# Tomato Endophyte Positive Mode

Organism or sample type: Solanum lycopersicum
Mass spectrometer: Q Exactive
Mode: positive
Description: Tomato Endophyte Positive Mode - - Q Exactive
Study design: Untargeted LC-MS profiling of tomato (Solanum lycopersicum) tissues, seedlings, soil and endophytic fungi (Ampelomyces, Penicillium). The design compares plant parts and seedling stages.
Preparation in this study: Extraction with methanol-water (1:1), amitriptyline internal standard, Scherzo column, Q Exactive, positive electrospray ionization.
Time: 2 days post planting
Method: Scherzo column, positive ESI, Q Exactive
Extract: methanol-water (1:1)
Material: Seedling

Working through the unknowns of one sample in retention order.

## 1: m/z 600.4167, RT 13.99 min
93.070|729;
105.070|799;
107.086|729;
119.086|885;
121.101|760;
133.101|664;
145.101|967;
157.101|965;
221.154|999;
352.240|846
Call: Low-mass fragments fit 157.101 C12H13+, 145.101 C11H13+, 121.101 C9H13+, 119.086 C9H11+, 105.070 C8H9+. Ranked ion formulas (unconfirmed): C36H59NO4P+ (score 0.13, explains 100%). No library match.

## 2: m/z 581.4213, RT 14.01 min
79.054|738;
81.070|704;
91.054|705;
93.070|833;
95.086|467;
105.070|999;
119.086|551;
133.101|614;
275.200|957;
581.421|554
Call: Ranked ion formulas (unconfirmed): C37H57O5+ (score 0.54, explains 100%). Under C37H57O5+: peaks explained: 275.200 C18H27O2+, 105.070 C8H9+, 93.070 C7H9+. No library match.

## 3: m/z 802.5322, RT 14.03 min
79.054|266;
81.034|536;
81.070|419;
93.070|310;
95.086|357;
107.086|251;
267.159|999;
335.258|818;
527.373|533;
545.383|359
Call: Low-mass fragments fit 95.086 C7H11+, 93.070 C7H9+, 81.070 C6H9+, 81.034 C5H5O+, 79.054 C6H7+. No formula scored well. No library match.

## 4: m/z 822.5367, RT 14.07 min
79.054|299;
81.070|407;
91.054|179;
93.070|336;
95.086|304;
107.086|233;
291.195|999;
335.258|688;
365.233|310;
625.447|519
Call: Fragments: 335.258 C21H35O3+, 291.195 C18H27O3+. Ion C45H76NO12+, likely [M+NH4]+ of C45H72O12; structure open.

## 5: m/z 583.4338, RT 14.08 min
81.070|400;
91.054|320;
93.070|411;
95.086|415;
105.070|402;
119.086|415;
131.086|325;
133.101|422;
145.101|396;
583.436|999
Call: Ranked ion formulas (unconfirmed): C37H59O5+ (score 0.58, explains 100%); C32H59N2O7+ (score 0.11, explains 100%); C35H60NaO5+ (score 0.08, explains 100%). Under C37H59O5+: fragments: 133.101 C10H13+, 119.086 C9H11+, 105.070 C8H9+, 95.086 C7H11+, 93.070 C7H9+, 81.070 C6H9+. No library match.

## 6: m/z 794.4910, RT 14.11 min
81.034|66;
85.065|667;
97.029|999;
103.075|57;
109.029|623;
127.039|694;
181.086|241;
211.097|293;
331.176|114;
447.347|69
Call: Low-mass fragments fit 127.039 C6H7O3+, 109.029 C6H5O2+, 97.029 C5H5O2+, 85.065 C5H9O+, 81.034 C5H5O+. No formula scored well. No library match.

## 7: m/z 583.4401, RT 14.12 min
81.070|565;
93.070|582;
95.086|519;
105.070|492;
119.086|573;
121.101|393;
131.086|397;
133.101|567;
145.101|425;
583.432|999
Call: Low-mass fragments fit 133.101 C10H13+, 119.086 C9H11+, 95.086 C7H11+, 93.070 C7H9+, 81.070 C6H9+. Ranked ion formulas (unconfirmed): C30H63O10+ (score 0.28, explains 100%). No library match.

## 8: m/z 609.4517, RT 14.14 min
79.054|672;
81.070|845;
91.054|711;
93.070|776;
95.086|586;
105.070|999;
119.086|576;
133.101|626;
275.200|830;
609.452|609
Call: Assigned ions: 275.200 C18H27O2+, 105.070 C8H9+, 93.070 C7H9+, 91.054 C7H7+, 81.070 C6H9+, 79.054 C6H7+. Tentative composition C39H61O5+.

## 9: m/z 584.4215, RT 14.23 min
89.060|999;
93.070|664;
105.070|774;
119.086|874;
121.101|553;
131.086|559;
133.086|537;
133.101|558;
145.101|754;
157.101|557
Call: Low-mass fragments fit 145.101 C11H13+, 119.086 C9H11+, 105.070 C8H9+, 93.070 C7H9+, 89.060 C4H9O2+. Commonly read as 89.060 (polyethylene glycol unit), though other structures fit. No formula scored well. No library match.

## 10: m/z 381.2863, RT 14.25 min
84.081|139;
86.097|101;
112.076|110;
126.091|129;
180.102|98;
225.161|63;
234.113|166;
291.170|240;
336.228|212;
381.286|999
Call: Losses from the precursor: C2H7N to 336.228. Low-mass fragments fit 126.091 C7H12NO+, 112.076 C6H10NO+, 86.097 C5H12N+, 84.081 C5H10N+. Commonly read as 86.097 (leucine or isoleucine immonium), 84.081 (lysine or pipecolate immonium), though other structures fit. Ranked ion formulas (unconfirmed): C20H37N4O3+ (score 0.18, explains 79%). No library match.

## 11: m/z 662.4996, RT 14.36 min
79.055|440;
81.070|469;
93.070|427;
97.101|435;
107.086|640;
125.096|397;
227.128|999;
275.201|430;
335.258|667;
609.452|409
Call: Ranked ion formulas (unconfirmed): C39H68NO7+ (score 0.86, explains 100%). Under C39H68NO7+: fragment formulas: 335.258 C21H35O3+, 227.128 C12H19O4+. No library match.

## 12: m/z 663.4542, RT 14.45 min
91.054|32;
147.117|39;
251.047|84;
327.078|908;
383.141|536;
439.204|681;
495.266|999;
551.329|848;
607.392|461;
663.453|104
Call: Losses from the precursor: C4H8 to 607.392. Ranked ion formulas (unconfirmed): C42H64O4P+ (score 0.54, explains 100%). The first would be C42H63O4P as [M+H]+. Under C42H64O4P+: assigned ions: 551.329 C34H48O4P+, 495.266 C30H40O4P+, 327.078 C18H16O4P+. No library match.

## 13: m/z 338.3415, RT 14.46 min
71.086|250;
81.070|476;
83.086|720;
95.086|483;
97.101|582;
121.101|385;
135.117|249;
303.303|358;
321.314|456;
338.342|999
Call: Losses from the precursor: NH3 to 321.314. Fragments: 97.101 C7H13+, 95.086 C7H11+, 83.086 C6H11+. Ion C22H44NO+, likely [M+H]+ of C22H43NO; structure open.

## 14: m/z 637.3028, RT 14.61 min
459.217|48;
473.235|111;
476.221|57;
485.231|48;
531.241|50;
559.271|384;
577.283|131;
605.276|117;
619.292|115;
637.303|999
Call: Losses from the precursor: H2O to 619.292, CH4O to 605.276, C2H4O2 to 577.283. Ranked ion formulas (unconfirmed): C34H42FN4O7+ (score 0.78, explains 97%); C37H41N4O6+ (score 0.20, explains 95%). The first would be C34H41FN4O7 as [M+H]+. Under C34H42FN4O7+: peaks explained: 619.292 C34H40FN4O6+, 605.276 C33H38FN4O6+, 577.283 C32H38FN4O5+. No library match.

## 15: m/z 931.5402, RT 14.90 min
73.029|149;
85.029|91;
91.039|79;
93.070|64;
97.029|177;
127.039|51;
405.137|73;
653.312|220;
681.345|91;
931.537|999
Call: Low-mass fragments fit 97.029 C5H5O2+, 93.070 C7H9+, 91.039 C3H7O3+, 85.029 C4H5O2+, 73.029 C3H5O2+. No formula scored well. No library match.

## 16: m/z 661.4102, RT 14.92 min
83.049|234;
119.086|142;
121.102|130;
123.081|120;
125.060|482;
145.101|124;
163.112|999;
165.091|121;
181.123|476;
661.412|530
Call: Ranked ion formulas (unconfirmed): C41H57O7+ (score 0.63, explains 93%). The first would be C41H56O7 as [M+H]+. Under C41H57O7+: assigned ions: 181.123 C11H17O2+, 163.112 C11H15O+, 125.060 C7H9O2+, 83.049 C5H7O+. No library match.

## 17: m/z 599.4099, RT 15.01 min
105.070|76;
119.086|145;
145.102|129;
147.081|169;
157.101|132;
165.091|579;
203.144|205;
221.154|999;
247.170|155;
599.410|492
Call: Main product ions: 221.154 C14H21O2+, 203.144 C14H19O+, 165.091 C10H13O2+, 147.081 C10H11O+. Tentative composition C40H55O4+.

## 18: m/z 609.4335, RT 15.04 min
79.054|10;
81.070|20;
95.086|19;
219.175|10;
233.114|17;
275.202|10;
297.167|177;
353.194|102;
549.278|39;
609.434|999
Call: Low-mass fragments fit 95.086 C7H11+, 81.070 C6H9+, 79.054 C6H7+. Ranked ion formulas (unconfirmed): C33H62NaO8+ (score 0.27, explains 86%). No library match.

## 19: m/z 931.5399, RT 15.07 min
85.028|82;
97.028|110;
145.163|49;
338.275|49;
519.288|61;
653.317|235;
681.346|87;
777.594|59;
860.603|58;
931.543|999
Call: Low-mass fragments fit 97.028 C5H5O2+, 85.028 C4H5O2+. No formula scored well. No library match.

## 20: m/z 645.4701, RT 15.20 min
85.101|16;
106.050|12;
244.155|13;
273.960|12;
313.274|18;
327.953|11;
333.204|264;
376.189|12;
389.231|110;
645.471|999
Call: Peaks explained: 389.231 C21H34NaO5+, 333.204 C18H30NaO4+. Tentative composition C37H66NaO7+.

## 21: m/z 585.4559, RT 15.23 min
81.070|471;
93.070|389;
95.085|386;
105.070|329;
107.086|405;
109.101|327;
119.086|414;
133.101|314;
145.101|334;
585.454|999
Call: Low-mass fragments fit 119.086 C9H11+, 107.086 C8H11+, 95.085 C7H11+, 93.070 C7H9+, 81.070 C6H9+. No formula scored well. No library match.

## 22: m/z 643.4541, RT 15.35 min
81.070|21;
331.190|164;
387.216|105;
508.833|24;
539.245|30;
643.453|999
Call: Peaks explained: 387.216 C21H32NaO5+, 331.190 C20H27O4+, 81.070 C6H9+. Tentative composition C37H64NaO7+.

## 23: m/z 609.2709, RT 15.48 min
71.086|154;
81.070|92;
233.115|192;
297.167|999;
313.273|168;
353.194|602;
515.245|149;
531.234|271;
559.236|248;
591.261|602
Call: Losses from the precursor: H2O to 591.261. Peaks explained: 591.261 C35H35N4O5+, 559.236 C34H31N4O4+, 71.086 C5H11+. Tentative composition C35H37N4O6+. Likely class: Tetrapyrroles and derivatives.

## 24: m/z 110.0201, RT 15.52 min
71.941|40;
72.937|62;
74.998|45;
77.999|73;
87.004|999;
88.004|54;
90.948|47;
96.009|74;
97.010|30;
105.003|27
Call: Reads as magnesium adduct ion (MgC2H4N3O+).

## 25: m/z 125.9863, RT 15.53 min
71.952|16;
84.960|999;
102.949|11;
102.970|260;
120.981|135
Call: Reads as calcium adduct ion (CaC3H4NO2+).

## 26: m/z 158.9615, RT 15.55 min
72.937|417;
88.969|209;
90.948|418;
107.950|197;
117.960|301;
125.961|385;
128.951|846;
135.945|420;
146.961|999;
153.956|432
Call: Likely inorganic or metal-containing ion.

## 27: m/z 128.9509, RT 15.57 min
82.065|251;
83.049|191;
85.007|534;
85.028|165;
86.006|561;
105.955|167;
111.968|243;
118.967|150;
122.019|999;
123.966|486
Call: No formula scored well. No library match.

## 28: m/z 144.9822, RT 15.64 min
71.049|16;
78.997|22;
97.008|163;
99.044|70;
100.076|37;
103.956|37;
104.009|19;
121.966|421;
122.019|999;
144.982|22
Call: Likely inorganic or metal-containing ion. This scan alone may not settle the call.

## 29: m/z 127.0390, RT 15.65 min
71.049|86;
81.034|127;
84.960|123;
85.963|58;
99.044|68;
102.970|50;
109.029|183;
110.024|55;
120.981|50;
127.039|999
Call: Losses from the precursor: H2O to 109.029, CO to 99.044, CH2O2 to 81.034. The ion is C6H7O3+. This scan alone may not settle the call.

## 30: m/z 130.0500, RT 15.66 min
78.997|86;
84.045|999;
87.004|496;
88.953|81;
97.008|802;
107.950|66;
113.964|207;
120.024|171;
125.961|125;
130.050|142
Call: Losses from the precursor: CH2O2 to 84.045. Ion C5H8NO3+, likely [M+H]+ of C5H7NO3; structure open. Some main peaks are unassigned, so the spectrum may be mixed.
